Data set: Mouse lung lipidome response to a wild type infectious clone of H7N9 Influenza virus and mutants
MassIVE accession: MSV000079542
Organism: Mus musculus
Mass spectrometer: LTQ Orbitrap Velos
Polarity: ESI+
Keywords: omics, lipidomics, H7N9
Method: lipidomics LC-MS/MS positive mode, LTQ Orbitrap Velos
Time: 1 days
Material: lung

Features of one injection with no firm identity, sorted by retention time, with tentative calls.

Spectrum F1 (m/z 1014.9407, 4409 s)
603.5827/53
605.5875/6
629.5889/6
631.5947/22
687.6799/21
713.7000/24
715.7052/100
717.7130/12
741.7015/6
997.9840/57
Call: Ion formula probably C65H124NO6+. This scan alone may not settle the call.

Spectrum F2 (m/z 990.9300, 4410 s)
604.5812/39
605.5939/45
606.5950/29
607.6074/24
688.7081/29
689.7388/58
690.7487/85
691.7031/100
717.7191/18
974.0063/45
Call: Ion formula probably C63H122NO6+. The selected precursor is its M+2 isotope peak.

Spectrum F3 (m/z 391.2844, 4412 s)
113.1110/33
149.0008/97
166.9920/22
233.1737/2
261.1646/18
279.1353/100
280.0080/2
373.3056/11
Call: Ion formula probably C24H39O4+. This scan alone may not settle the call. Much of the strong signal is not assigned to this ion.

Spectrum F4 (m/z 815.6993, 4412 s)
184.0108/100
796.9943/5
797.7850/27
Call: Ion formula probably C47H96N2O6P+.

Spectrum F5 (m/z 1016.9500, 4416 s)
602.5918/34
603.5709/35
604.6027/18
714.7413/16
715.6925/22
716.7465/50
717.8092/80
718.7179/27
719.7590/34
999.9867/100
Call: Ion formula probably C65H124NO6+. The selected precursor is its M+2 isotope peak.

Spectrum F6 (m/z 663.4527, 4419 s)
439.2032/14 <C26H32O4P+>
495.2659/100 <C30H40O4P+>
551.3281/62 <C34H48O4P+>
607.3912/15 <C38H56O4P+>
Call: [M+H]+ of C42H63O4P, probably Tris(2,4-di-tert-butylphenyl)phosphate, CC(C)(C)c1ccc(OP(=O)(Oc2ccc(C(C)(C)C)cc2C(C)(C)C)Oc2ccc(C(C)(C)C)cc2C(C)(C)C)c(C(C)(C)C)c1. Likely class: Organic phosphoric acids and derivatives. Confidence 0.80.
Ranked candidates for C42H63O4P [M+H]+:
Tris(2,4-di-tert-butylphenyl)phosphate, CC(C)(C)c1ccc(OP(=O)(Oc2ccc(C(C)(C)C)cc2C(C)(C)C)Oc2ccc(C(C)(C)C)cc2C(C)(C)C)c(C(C)(C)C)c1: 80%
tris(3,5-ditert-butylphenyl) phosphate, CC(C)(C)c1cc(OP(=O)(Oc2cc(C(C)(C)C)cc(C(C)(C)C)c2)Oc2cc(C(C)(C)C)cc(C(C)(C)C)c2)cc(C(C)(C)C)c1: 4%
not listed: 16%

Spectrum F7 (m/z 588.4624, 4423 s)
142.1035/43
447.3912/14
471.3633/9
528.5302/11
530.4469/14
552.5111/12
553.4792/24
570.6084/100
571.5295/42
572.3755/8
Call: Ion formula probably C36H62NO5+. This scan alone may not settle the call. Much of the strong signal is not assigned to this ion.

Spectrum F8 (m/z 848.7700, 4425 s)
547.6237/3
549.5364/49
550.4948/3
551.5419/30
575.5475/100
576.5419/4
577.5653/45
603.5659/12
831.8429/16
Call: Ion formula probably C53H102NO6+. This scan alone may not settle the call.

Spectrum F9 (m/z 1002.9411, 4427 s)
577.5531/5 <C38H73O3+>
603.5853/48
605.5558/7
631.6289/7
675.7324/5
701.6841/13 <C47H89O3+>
703.6942/100 <C47H91O3+>
705.7922/8
729.7561/8
985.9353/20 <C64H123NO5+•>
Call: Ion formula probably C64H124NO6+. Likely class: Glycerolipids. Confidence 0.86.

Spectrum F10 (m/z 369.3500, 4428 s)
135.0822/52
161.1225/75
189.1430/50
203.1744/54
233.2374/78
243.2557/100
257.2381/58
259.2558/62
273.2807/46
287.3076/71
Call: Composition C27H45+; not identified further. This scan alone may not settle the call. Much of the strong signal is not assigned to this ion.

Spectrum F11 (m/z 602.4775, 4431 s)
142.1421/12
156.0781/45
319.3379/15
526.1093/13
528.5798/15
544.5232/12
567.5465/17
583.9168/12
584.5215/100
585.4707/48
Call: Ion formula probably C37H64NO5+. This scan alone may not settle the call.

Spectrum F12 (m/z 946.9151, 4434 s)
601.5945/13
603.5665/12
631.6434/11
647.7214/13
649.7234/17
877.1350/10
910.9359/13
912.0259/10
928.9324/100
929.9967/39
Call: Ion formula probably C61H120NO5+. This scan alone may not settle the call.

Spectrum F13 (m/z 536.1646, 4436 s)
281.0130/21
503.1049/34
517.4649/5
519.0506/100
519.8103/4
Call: Likely siloxane background ion. This scan alone may not settle the call. Confidence 0.93.

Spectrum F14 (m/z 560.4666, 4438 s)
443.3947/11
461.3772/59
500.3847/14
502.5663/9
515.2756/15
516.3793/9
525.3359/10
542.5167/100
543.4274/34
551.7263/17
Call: Composition C35H62NO4+; not identified further. This scan alone may not settle the call.

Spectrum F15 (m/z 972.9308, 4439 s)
729.8643/9
740.8096/7
895.0682/8
913.0348/18
914.9152/9
928.0403/14
937.6971/27
940.9905/9
954.9219/100 <C63H120NO4+>
955.9205/23
Call: Tentatively CCCCCC=CCCCCCCCC(=O)OCCCCCCCCCCCCCCCCCCCCCCCCCCCCCCCCC(=O)NC(CO)C(O)C=CCCCCCCCCCC or a related isomer (C63H121NO5, [M+H]+). Likely class: Fatty Acyls. Confidence 0.50.
Ranked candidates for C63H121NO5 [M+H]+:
CCCCCCCCC=CCCCCCCCCCCCC(=O)OCCCCCCCCCCCCCCCCCCCCCC(=O)NC(CO)C(O)C=CCCCCCCCCCCCCCC: 9%
CCCCCCCCC=CCCCCCCCCCCCC(=O)OCCCCCCCCCCCCCCCCCCCCCCCCCC(=O)NC(CO)C(O)C=CCCCCCCCCCC: 7%
CCCCCCCCC=CCCCCCCCCCCCC(=O)OCCCCCCCCCCCCCCCCCCCCCCCCC(=O)NC(CO)C(O)C=CCCCCCCCCCCC: 6%
CCCCC=CCCCCCCCC(=O)OCCCCCCCCCCCCCCCCCCCCCCCCCCCCCCCCCCC(=O)NC(CO)C(O)C=CCCCCCCCCC: 6%
CCCCCC=CCCCCCCCC(=O)OCCCCCCCCCCCCCCCCCCCCCCCCCCCCCCCCC(=O)NC(CO)C(O)C=CCCCCCCCCCC: 4%
not listed: 68%

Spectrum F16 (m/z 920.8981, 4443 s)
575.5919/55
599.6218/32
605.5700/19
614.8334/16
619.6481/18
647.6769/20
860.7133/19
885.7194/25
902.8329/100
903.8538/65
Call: Ion formula probably C59H118NO5+. This scan alone may not settle the call.

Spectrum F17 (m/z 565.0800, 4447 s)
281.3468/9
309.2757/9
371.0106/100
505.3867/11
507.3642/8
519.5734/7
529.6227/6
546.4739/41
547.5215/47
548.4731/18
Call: Ion formula probably C16H27N2O16P2+. This scan alone may not settle the call.

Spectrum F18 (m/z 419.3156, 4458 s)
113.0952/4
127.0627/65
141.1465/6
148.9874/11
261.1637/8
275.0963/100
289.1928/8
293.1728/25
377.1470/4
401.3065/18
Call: Composition C26H43O4+; not identified further. This scan alone may not settle the call. Much of the strong signal is not assigned to this ion.

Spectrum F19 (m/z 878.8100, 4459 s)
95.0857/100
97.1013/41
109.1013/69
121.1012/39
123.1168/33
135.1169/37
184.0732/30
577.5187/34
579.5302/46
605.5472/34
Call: Ion formula probably C55H106NO6+.

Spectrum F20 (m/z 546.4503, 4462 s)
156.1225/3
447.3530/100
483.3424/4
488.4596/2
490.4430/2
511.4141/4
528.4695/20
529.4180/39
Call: Ion formula probably C34H60NO4+. This scan alone may not settle the call.

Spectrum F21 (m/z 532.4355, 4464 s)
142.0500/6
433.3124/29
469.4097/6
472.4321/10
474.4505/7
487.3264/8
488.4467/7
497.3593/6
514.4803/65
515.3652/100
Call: Ion formula probably C33H58NO4+. This scan alone may not settle the call. Much of the strong signal is not assigned to this ion.

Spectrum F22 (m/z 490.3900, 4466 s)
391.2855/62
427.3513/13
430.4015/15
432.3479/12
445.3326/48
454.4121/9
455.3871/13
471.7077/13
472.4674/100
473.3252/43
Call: Ion formula probably C30H52NO4+.

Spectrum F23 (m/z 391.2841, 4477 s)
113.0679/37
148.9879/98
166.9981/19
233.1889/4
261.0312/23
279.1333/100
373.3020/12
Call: Ion formula probably C24H39O4+. This scan alone may not settle the call. Much of the strong signal is not assigned to this ion.

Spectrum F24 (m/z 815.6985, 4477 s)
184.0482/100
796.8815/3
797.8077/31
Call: Ion formula probably C47H96N2O6P+.

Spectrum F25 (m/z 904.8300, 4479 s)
577.5302/5
602.6942/3
603.5883/58
604.5979/19
605.5750/100
606.5662/4
607.5739/5
631.6056/6 <C42H79O3+>
887.8495/19
Call: Ion formula probably C57H110NO6+. Likely class: Glycerolipids. This scan alone may not settle the call. Confidence 0.90.

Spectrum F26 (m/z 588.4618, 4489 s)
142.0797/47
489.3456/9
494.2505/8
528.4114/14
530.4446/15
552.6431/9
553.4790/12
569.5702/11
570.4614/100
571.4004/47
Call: Ion formula probably C36H62NO5+. Much of the strong signal is not assigned to this ion.

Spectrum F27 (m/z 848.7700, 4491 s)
547.5977/4
549.5493/52
551.5693/29
575.5769/100 <C39H75O2+>
576.5404/4
577.5698/47
603.5957/11
830.7358/2
831.8364/17
Call: Ion formula probably C53H102NO6+. Confidence 0.64.

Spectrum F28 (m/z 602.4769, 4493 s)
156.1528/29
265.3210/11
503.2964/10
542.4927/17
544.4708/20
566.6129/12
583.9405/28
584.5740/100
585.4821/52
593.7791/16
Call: Ion formula probably C37H64NO5+. This scan alone may not settle the call.

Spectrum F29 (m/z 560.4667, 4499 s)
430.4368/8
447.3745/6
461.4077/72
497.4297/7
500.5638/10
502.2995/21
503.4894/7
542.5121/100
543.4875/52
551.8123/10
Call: Composition C35H62NO4+; not identified further. This scan alone may not settle the call. Much of the strong signal is not assigned to this ion.

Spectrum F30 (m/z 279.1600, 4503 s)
95.0857/40 <C7H11+>
107.0856/23 <C8H11+>
109.1014/39 <C8H13+>
121.1012/34 <C9H13+>
123.0805/33 <C8H11O+>
123.1168/26 <C9H15+>
135.1168/22 <C10H15+>
137.0962/38 <C9H13O+>
149.0232/100 <C8H5O3+>
201.0461/58
Call: Ion C16H23O4+, likely [M+H]+ of C16H22O4; structure open. Likely class: Benzene and substituted derivatives. Confidence 0.94.
Ranked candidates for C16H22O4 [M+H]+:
Dibutyl phthalate, CCCCOC(=O)c1ccccc1C(=O)OCCCC: 30%
Diisobutyl phthalate, CC(C)COC(=O)c1ccccc1C(=O)OCC(C)C: 7%
not listed: 63%

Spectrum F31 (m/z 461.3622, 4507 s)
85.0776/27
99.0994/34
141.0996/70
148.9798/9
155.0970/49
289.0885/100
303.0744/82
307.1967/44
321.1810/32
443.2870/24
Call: Composition C29H49O4+; not identified further. This scan alone may not settle the call. Much of the strong signal is not assigned to this ion.

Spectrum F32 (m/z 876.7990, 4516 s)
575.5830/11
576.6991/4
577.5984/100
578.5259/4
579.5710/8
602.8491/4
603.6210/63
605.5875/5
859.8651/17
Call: Composition C55H106NO6+; not identified further. This scan alone may not settle the call.

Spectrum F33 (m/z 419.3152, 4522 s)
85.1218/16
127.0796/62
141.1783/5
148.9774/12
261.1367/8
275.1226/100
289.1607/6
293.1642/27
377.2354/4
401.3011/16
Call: Ion formula probably C26H43O4+. Much of the strong signal is not assigned to this ion.

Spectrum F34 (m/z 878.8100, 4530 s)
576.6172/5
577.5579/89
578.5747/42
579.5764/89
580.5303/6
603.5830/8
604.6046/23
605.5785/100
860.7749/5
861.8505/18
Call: Ion formula probably C55H106NO6+. The selected precursor is its M+2 isotope peak.
